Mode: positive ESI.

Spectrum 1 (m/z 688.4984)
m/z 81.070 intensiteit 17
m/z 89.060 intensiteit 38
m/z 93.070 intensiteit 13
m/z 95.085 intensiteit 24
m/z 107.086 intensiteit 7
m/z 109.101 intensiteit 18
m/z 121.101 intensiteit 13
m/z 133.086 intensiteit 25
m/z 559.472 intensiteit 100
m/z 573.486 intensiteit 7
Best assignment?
Ranked ion formulas (unconfirmed): C37H70NO10+, score 0.57. If C37H70NO10+: fragments: 559.472 C36H63O4+, 121.101 C9H13+, 109.101 C8H13+, 107.086 C8H11+, 95.085 C7H11+, 93.070 C7H9+, 81.070 C6H9+. RT 5.4 min.

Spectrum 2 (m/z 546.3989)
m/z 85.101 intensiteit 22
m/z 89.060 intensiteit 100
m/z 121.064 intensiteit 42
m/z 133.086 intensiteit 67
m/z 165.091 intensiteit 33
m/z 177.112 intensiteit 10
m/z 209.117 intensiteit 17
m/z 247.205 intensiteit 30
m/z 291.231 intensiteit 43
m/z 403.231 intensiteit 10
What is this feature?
Tentatively CCCCCCCCCc1ccc(OCCOCCOCCOCCOCCOCCOCCO)cc1 or a related isomer (C29H52O8, [M+NH4]+). Likely class: Benzene and substituted derivatives. (p = 0.52). RT 5.4 min.
Assigned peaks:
- m/z 85.101 C6H13+
- m/z 121.064 C8H9O+
- m/z 165.091 C10H13O2+
- m/z 209.117 C12H17O3+
- m/z 247.205 C17H27O+
- m/z 291.231 C19H31O2+
- m/z 403.231 C20H35O8+ (C9H21N lost)
Possible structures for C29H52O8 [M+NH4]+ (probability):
- CCCCCCCCCc1ccc(OCCOCCOCCOCCOCCOCCOCCO)cc1: 22%
- CCCCCCC(C)(C)c1ccc(OCCOCCOCCOCCOCCOCCOCCO)cc1: 18%
- not listed: 60%

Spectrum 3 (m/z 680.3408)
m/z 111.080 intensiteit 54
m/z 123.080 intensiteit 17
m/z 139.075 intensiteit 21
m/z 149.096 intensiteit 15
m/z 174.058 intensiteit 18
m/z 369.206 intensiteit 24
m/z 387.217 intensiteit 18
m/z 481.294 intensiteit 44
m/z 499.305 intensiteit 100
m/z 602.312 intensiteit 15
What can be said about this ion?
By mass alone: 149.096 C10H13O+, 123.080 C8H11O+, 111.080 C7H11O+. Ranked ion formulas (unconfirmed): C38H50NO10+, score 0.09. RT 3.4 min.

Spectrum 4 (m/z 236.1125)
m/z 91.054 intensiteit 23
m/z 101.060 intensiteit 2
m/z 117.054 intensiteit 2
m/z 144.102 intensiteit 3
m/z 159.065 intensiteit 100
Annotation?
[M+NH4]+ of C9H14O6, probably triacetin, CC(=O)OCC(COC(C)=O)OC(C)=O. (p = 0.88). RT 1.5 min.
Assigned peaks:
- m/z 91.054 C7H7+ (C2H11NO6 lost)
- m/z 159.065 C7H11O4+ (C2H7NO2 lost)
Possible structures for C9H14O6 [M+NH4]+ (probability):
- triacetin, CC(=O)OCC(COC(C)=O)OC(C)=O: 88%
- 1,1-diacetyloxypropan-2-yl acetate, CC(=O)OC(C)C(OC(C)=O)OC(C)=O: 4%
- not listed: 8%

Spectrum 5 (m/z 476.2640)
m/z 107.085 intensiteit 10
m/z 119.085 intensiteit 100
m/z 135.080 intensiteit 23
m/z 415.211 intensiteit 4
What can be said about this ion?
Ranked ion formulas (unconfirmed): C26H38NO7+, score 0.80. If C26H38NO7+: assigned ions: 415.211 C24H31O6+, 135.080 C9H11O+, 119.085 C9H11+, 107.085 C8H11+. RT 4.9 min.

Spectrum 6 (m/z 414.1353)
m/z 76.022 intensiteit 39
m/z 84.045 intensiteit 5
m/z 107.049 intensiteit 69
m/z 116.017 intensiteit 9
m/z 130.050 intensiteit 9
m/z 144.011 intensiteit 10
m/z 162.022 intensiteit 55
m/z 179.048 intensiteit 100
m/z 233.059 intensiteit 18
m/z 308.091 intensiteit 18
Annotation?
Tentatively S-(4-Hydroxybenzyl)glutathione, NC(CCC(=O)NC(CSCc1ccc(O)cc1)C(=O)NCC(=O)O)C(=O)O or a related isomer (C17H23N3O7S, [M+H]+). Likely class: Carboxylic acids and derivatives. (p = 0.65). RT 1.5 min.
Assigned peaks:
- m/z 76.022 C2H6NS+
- m/z 84.045 C4H6NO+
- m/z 107.049 C7H7O+
- m/z 116.017 C4H6NOS+
- m/z 130.050 C5H8NO3+
- m/z 144.011 C5H6NO2S+
- m/z 162.022 C5H8NO3S+
- m/z 308.091 C10H18N3O6S+ (C7H6O lost)
Possible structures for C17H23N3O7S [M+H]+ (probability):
- S-(4-Hydroxybenzyl)glutathione, NC(CCC(=O)NC(CSCc1ccc(O)cc1)C(=O)NCC(=O)O)C(=O)O: 17%
- NC(CCC(=O)NC(CSCc1ccccc1O)C(=O)NCC(=O)O)C(=O)O: 3%
- not listed: 80%

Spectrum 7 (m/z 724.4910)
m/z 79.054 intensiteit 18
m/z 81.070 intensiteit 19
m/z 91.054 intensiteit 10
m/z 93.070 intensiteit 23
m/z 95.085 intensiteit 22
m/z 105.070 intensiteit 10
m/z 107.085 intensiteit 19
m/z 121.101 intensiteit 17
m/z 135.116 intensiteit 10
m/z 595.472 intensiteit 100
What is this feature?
[M+NH4]+ of C40H67O8P; probably CCC=CCC=CCC=CCCCCCCCC(=O)OCC(COP(=O)(O)OC)OC(=O)CCCCCCCC=CCC=CCC=CCC or a near isomer. (p = 0.80). RT 4.9 min.
Assigned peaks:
- m/z 79.054 C6H7+
- m/z 81.070 C6H9+
- m/z 91.054 C7H7+
- m/z 93.070 C7H9+
- m/z 95.085 C7H11+
- m/z 105.070 C8H9+
- m/z 107.085 C8H11+
- m/z 121.101 C9H13+
- m/z 135.116 C10H15+
Possible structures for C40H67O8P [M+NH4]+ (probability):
- CCC=CCC=CCC=CCCCCCCCC(=O)OCC(COP(=O)(O)OC)OC(=O)CCCCCCCC=CCC=CCC=CCC: 80%
- not listed: 20%

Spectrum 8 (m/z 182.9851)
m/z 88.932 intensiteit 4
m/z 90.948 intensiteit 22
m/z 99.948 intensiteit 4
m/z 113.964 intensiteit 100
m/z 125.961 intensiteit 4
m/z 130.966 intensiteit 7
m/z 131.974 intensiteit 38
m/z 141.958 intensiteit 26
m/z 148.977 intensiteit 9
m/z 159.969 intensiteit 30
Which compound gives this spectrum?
Reads as inorganic or metal-containing ion. (p = 0.80). RT 4.9 min.

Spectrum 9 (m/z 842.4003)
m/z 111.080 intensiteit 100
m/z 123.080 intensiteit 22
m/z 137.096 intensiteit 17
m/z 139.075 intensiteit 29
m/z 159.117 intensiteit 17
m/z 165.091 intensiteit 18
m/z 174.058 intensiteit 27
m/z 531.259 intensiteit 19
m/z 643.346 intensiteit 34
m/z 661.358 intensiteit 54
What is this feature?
By mass alone: 159.117 C12H15+, 137.096 C9H13O+, 123.080 C8H11O+, 111.080 C7H11O+. RT 2.7 min.

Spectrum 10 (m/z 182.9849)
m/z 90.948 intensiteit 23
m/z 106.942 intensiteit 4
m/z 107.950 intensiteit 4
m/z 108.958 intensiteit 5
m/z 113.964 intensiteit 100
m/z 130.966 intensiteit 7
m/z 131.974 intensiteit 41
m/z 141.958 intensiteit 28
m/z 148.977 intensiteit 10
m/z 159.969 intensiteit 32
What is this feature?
Reads as iron adduct ion (FeC5H7N2O2+). (p = 0.91). RT 5.1 min.

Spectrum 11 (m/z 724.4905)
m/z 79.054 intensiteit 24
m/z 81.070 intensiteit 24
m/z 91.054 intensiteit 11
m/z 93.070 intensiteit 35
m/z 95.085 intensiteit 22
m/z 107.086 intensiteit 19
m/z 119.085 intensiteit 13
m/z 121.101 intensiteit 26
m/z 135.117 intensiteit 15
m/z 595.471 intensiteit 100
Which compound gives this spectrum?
Best ion formula, uncertain: C38H72NNaO8P+. Another ion of the same compound would help confirm this. (p = 0.88). RT 5.3 min.
Assigned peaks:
- m/z 79.054 C6H7+
- m/z 81.070 C6H9+
- m/z 91.054 C7H7+
- m/z 93.070 C7H9+
- m/z 95.085 C7H11+
- m/z 107.086 C8H11+
- m/z 119.085 C9H11+
- m/z 121.101 C9H13+
- m/z 135.117 C10H15+

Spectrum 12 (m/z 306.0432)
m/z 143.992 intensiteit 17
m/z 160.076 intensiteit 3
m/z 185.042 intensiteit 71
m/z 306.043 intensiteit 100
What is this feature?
[M+Na]+ of C9H17NO5S2, probably CN(C)C(=S)SC1OC(CO)C(O)C(O)C1O. (p = 0.75). RT 0.7 min.
Assigned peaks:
- m/z 143.992 C3H7NNaS2+ (C6H10O5 lost)
- m/z 306.043 C9H17NNaO5S2+ (precursor)
Possible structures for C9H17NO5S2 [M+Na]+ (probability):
- CN(C)C(=S)SC1OC(CO)C(O)C(O)C1O: 75%
- not listed: 25%

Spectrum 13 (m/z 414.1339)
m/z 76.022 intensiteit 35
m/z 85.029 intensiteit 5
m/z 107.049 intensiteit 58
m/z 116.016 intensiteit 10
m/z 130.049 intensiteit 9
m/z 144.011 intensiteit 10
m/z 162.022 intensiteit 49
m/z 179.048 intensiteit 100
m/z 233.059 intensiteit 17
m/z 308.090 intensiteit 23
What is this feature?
Tentatively S-(4-Hydroxybenzyl)glutathione, NC(CCC(=O)NC(CSCc1ccc(O)cc1)C(=O)NCC(=O)O)C(=O)O or a related isomer (C17H23N3O7S, [M+H]+). Likely class: Carboxylic acids and derivatives. (p = 0.65). RT 1.7 min.
Assigned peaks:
- m/z 76.022 C2H6NS+
- m/z 85.029 C4H5O2+
- m/z 107.049 C7H7O+
- m/z 116.016 C4H6NOS+
- m/z 130.049 C5H8NO3+
- m/z 144.011 C5H6NO2S+
- m/z 162.022 C5H8NO3S+
- m/z 308.090 C10H18N3O6S+ (C7H6O lost)
Possible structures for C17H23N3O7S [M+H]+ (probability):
- S-(4-Hydroxybenzyl)glutathione, NC(CCC(=O)NC(CSCc1ccc(O)cc1)C(=O)NCC(=O)O)C(=O)O: 17%
- NC(CCC(=O)NC(CSCc1ccccc1O)C(=O)NCC(=O)O)C(=O)O: 3%
- not listed: 80%

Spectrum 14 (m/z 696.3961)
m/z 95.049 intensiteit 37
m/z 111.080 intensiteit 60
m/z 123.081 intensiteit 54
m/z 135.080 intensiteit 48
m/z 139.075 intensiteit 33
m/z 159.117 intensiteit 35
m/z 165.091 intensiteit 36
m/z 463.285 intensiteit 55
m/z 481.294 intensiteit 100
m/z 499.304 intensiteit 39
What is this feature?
C36H58NO12+; most likely C36H54O12 as [M+NH4]+. No structure assigned. Likely class: Steroids and steroid derivatives. (p = 0.97). RT 2.9 min.
Assigned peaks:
- m/z 95.049 C6H7O+
- m/z 111.080 C7H11O+
- m/z 123.081 C8H11O+
- m/z 135.080 C9H11O+
- m/z 139.075 C8H11O2+
- m/z 159.117 C12H15+
- m/z 165.091 C10H13O2+
- m/z 499.304 C30H43O6+ (C6H15NO6 lost)
Possible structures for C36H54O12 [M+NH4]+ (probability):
- arvenin III, CC(C)(O)C=CC(=O)C(C)(O)C1C(O)CC2(C)C3CC=C4C(CC(OC5OC(CO)C(O)C(O)C5O)C(=O)C4(C)C)C3(C)C(=O)CC12C: 12%
- not listed: 88%

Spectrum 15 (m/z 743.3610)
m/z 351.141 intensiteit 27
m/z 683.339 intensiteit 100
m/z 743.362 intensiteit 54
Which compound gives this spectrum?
[M+Na]+ of C38H56O13; probably Cucurbitacin B 2-O-beta-D-glucoside, CC(=O)OC(C)(C)C=CC(=O)C(C)(O)C1C(O)CC2(C)C3CC=C4C(CC(OC5OC(CO)C(O)C(O)C5O)C(=O)C4(C)C)C3(C)C(=O)CC12C or a near isomer. Likely class: Steroids and steroid derivatives. (p = 0.79). RT 3.8 min.
Assigned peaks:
- m/z 351.141 C16H24NaO7+
- m/z 683.339 C36H52NaO11+ (C2H4O2 lost)
- m/z 743.362 C38H56NaO13+ (precursor)
Possible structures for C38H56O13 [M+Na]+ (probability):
- Cucurbitacin B 2-O-beta-D-glucoside, CC(=O)OC(C)(C)C=CC(=O)C(C)(O)C1C(O)CC2(C)C3CC=C4C(CC(OC5OC(CO)C(O)C(O)C5O)C(=O)C4(C)C)C3(C)C(=O)CC12C: 19%
- CC(=O)OC1CC2(C)C3CC=C4C(CC(OC5OC(CO)C(O)C(O)C5O)C(=O)C4(C)C)C3(C)C(=O)CC2(C)C1C(C)(O)C(=O)C=CC(C)(C)O (in silico): 4%
- CC(=O)OC(C)(C)C=CC(=O)C(C)(O)C1C(OC2OC(CO)C(O)C(O)C2O)CC2(C)C3CC=C4C(CC(O)C(=O)C4(C)C)C3(C)C(=O)CC12C: 3%
- not listed: 74%

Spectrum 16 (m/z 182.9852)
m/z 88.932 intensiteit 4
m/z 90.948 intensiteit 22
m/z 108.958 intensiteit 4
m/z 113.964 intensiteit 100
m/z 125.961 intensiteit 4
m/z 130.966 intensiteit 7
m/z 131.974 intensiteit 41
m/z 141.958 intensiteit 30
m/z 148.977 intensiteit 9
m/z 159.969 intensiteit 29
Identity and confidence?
Reads as inorganic or metal-containing ion. (p = 0.80). RT 4.7 min.

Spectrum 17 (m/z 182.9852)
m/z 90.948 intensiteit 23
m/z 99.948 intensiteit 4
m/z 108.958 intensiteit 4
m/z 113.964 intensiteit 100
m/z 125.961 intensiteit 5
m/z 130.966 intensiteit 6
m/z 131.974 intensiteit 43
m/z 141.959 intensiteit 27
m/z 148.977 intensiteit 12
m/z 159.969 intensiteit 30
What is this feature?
Reads as inorganic or metal-containing ion. (p = 0.80). RT 4.6 min.

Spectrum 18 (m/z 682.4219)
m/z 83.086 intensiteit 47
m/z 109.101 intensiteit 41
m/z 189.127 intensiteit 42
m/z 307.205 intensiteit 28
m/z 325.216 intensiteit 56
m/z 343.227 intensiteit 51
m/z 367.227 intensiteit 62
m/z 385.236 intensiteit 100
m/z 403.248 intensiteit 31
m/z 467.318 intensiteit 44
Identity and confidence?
By mass alone: 109.101 C8H13+, 83.086 C6H11+. Ranked ion formulas (unconfirmed): C40H61NO6P+, score 0.09. RT 3.4 min.

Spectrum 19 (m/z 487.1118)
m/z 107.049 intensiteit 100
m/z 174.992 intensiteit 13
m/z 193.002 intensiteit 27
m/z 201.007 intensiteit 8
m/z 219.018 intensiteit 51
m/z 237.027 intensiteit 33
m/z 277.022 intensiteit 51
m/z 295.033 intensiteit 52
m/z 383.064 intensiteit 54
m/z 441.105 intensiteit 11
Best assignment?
Precursor loses CH2O2 to 441.105. By mass alone: 107.049 C7H7O+. Ranked ion formulas (unconfirmed): C18H23N4O10S+, score 0.15. RT 1.6 min.

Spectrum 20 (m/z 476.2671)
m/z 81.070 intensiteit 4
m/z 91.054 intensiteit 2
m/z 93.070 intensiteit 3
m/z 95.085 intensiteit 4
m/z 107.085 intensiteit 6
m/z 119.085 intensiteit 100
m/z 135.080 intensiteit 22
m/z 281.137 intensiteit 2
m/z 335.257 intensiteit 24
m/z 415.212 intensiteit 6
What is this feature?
By mass alone: 135.080 C9H11O+, 119.085 C9H11+, 107.085 C8H11+. Ranked ion formulas (unconfirmed): C23H42NO7S+, score 0.43. RT 4.8 min.

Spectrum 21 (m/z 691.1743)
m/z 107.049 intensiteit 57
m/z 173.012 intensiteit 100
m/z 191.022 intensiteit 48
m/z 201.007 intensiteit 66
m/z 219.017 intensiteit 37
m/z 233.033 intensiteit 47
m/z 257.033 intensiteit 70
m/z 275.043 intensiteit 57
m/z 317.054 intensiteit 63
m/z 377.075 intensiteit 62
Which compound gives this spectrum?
By mass alone: 107.049 C7H7O+. Ranked ion formulas (unconfirmed): C25H41O18P2+, score 0.14. RT 2.1 min.

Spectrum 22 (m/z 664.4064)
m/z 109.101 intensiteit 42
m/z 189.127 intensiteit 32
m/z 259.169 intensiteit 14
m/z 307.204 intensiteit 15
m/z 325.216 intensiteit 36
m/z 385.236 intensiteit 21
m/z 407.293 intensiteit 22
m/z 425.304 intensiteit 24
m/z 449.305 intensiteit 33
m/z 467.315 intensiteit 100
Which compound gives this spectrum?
C36H58NO10+; most likely C36H54O10 as [M+NH4]+. No structure assigned. Likely class: Steroids and steroid derivatives. (p = 0.89). RT 4.1 min.
Assigned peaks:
- m/z 109.101 C8H13+
- m/z 189.127 C13H17O+
- m/z 259.169 C17H23O2+
- m/z 325.216 C22H29O2+
- m/z 385.236 C24H33O4+
- m/z 407.293 C28H39O2+
- m/z 425.304 C28H41O3+
- m/z 467.315 C30H43O4+ (C6H15NO6 lost)
Possible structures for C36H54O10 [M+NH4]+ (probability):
- CC(C)=CC1CC(C)(O)C2C(CC3(C)C4CC=C5C(CC(OC6OC(CO)C(O)C(O)C6O)C(=O)C5(C)C)C4(C)C(=O)CC23C)O1 (in silico): 12%
- not listed: 88%

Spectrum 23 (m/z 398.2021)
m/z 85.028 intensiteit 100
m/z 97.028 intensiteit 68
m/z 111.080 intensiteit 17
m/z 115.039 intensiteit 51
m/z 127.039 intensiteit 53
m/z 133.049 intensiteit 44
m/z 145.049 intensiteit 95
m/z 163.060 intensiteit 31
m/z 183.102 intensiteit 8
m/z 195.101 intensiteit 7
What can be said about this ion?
Tentatively C=C(C)CCOC1OC(COC2OCC(O)C(O)C2O)C(O)C(O)C1O or a related isomer (C16H28O10, [M+NH4]+). Likely class: Fatty Acyls. (p = 0.52). RT 1.7 min.
Assigned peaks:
- m/z 85.028 C4H5O2+
- m/z 97.028 C5H5O2+
- m/z 111.080 C7H11O+
- m/z 115.039 C5H7O3+
- m/z 127.039 C6H7O3+
- m/z 133.049 C5H9O4+
- m/z 145.049 C6H9O4+
- m/z 163.060 C6H11O5+
- m/z 183.102 C10H15O3+
- m/z 195.101 C11H15O3+
Possible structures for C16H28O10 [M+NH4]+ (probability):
- C=C(C)CCOC1OC(COC2OCC(O)C(O)C2O)C(O)C(O)C1O: 8%
- C=C(C)CCOC1OC(COC2OC(CO)C(O)C2O)C(O)C(O)C1O: 5%
- CCC=CCOC1OC(COC2OCC(O)C(O)C2O)C(O)C(O)C1O: 5%
- not listed: 82%

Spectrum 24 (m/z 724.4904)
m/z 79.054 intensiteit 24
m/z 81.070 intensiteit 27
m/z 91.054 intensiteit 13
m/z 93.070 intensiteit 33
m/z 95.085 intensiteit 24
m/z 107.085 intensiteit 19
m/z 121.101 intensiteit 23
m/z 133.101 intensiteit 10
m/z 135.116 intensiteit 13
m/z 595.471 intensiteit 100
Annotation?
Best ion formula, uncertain: C38H72NNaO8P+. Another ion of the same compound would help confirm this. (p = 0.88). RT 5.2 min.
Assigned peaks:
- m/z 79.054 C6H7+
- m/z 81.070 C6H9+
- m/z 91.054 C7H7+
- m/z 93.070 C7H9+
- m/z 95.085 C7H11+
- m/z 107.085 C8H11+
- m/z 121.101 C9H13+
- m/z 133.101 C10H13+
- m/z 135.116 C10H15+

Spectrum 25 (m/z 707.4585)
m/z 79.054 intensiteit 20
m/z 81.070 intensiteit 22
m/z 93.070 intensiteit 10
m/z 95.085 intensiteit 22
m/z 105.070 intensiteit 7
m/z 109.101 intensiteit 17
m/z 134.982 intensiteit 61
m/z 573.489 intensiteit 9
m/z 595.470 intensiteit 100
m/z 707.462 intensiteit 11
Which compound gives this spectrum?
C38H69NaO8P+; most likely C38H69O8P as [M+Na]+. No structure assigned. Likely class: Glycerophospholipids. (p = 0.92). RT 5.3 min.
Assigned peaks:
- m/z 79.054 C6H7+
- m/z 81.070 C6H9+
- m/z 93.070 C7H9+
- m/z 95.085 C7H11+
- m/z 105.070 C8H9+
- m/z 109.101 C8H13+
- m/z 134.982 CH5NaO4P+
- m/z 573.489 C37H65O4+ (CH4NaO4P lost)
- m/z 707.462 C38H69NaO8P+ (precursor)
Possible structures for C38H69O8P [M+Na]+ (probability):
- CCC=CCC=CCC=CCCCCCCCC(=O)OC(COC(=O)CCCCCCCCCCCCCCC)COP(=O)(O)OC: 30%
- CCC=CCC=CCC=CCCCCCCCC(=O)OCC(COP(=O)(O)OC)OC(=O)CCCCCCCCCCCCCCC (in silico): 4%
- CCCCC=CCC=CCCCCCCCC(=O)OC(COC(=O)CCCCCCCC=CCCCCCCC)COP(=O)(O)OC: 3%
- not listed: 63%

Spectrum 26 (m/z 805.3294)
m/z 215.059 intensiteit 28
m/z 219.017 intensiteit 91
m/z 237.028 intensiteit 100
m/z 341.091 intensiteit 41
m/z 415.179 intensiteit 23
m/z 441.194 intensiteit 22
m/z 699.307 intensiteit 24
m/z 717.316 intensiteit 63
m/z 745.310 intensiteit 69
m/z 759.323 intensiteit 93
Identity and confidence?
Precursor loses CH2O2 to 759.323, C2H4O2 to 745.310. RT 3.7 min.

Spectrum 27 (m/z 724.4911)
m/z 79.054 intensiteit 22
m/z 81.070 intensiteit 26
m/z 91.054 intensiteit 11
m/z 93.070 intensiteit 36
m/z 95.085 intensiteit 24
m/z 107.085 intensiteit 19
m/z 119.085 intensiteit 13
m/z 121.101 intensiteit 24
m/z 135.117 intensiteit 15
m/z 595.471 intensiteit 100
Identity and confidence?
Best ion formula, uncertain: C38H72NNaO8P+. Another ion of the same compound would help confirm this. (p = 0.87). RT 5.3 min.
Assigned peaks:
- m/z 79.054 C6H7+
- m/z 81.070 C6H9+
- m/z 91.054 C7H7+
- m/z 93.070 C7H9+
- m/z 95.085 C7H11+
- m/z 107.085 C8H11+
- m/z 119.085 C9H11+
- m/z 121.101 C9H13+
- m/z 135.117 C10H15+

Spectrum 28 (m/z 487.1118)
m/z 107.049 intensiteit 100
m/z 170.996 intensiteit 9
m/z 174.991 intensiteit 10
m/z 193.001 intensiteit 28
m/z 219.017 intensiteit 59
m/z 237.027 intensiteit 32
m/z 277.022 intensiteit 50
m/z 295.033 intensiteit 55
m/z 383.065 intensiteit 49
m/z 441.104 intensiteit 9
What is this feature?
By mass alone: 107.049 C7H7O+. Ranked ion formulas (unconfirmed): C18H23N4O10S+, score 0.22; C20H24ClN2O10+, score 0.10. RT 1.5 min.

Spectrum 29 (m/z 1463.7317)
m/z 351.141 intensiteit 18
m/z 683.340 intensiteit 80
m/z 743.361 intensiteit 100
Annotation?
Best ion formula, uncertain: C76H112NaO26+. Much of the strong signal is not assigned to this ion. RT 3.7 min.

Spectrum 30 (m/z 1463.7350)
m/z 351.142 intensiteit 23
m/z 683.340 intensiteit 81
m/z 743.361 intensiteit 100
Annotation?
Best ion formula, uncertain: C76H112NaO26+. Much of the strong signal is not assigned to this ion. RT 3.7 min.

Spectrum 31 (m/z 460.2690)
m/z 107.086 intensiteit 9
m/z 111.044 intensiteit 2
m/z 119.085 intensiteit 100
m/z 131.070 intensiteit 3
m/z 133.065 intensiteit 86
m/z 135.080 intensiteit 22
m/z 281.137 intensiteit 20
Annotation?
Best ion formula, uncertain: C26H38NO6+. (p = 0.84). RT 5.1 min.
Assigned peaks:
- m/z 107.086 C8H11+
- m/z 119.085 C9H11+
- m/z 133.065 C9H9O+
- m/z 135.080 C9H11O+
- m/z 281.137 C15H21O5+ (C11H17NO lost)

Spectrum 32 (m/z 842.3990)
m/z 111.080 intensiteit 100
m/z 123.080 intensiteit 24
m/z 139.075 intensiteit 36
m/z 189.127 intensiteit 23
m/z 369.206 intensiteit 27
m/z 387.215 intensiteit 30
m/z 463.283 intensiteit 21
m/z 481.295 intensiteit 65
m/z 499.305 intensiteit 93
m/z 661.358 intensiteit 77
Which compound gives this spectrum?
Best ion formula, uncertain: C41H64NO15S+. (p = 0.69). RT 3.1 min.
Assigned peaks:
- m/z 111.080 C7H11O+
- m/z 123.080 C8H11O+
- m/z 139.075 C8H11O2+
- m/z 189.127 C13H17O+
- m/z 369.206 C23H29O4+
- m/z 463.283 C30H39O4+
- m/z 481.295 C30H41O5+
- m/z 499.305 C30H43O6+

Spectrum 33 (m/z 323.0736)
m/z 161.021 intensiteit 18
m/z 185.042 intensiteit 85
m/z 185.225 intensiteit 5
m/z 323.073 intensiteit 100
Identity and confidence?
Best ion formula, uncertain: C13H16NaO8+. (p = 0.75). RT 0.8 min.
Assigned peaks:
- m/z 161.021 C7H6NaO3+ (C6H10O5 lost)
- m/z 185.042 C6H10NaO5+ (C7H6O3 lost)
- m/z 323.073 C13H16NaO8+ (precursor)
Possible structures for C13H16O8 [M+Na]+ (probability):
- Benzoic acid + 1O, O-Hex, O=C(O)c1ccccc1OC1OC(CO)C(O)C(O)C1O: 6%
- 1-(4-Hydroxybenzoyl)glucose, O=C(OC1OC(CO)C(O)C(O)C1O)c1ccc(O)cc1: 5%
- O=C(O)c1cccc(OC2OC(CO)C(O)C(O)C2O)c1: 4%
- not listed: 85%

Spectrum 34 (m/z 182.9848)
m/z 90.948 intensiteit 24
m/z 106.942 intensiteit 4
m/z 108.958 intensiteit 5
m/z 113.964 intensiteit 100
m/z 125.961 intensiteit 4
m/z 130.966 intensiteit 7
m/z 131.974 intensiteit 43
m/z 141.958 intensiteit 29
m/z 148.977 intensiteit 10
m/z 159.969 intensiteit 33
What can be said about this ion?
Reads as inorganic or metal-containing ion. (p = 0.80). RT 4.8 min.

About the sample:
Organism: Cucumis melo
Acquired on: Q Exactive
Extract: methanol
Material: radicle section (root)
Root section: extremo
Time: 5 days after seed treatment
Study: Roots metabolome analysis bacteria
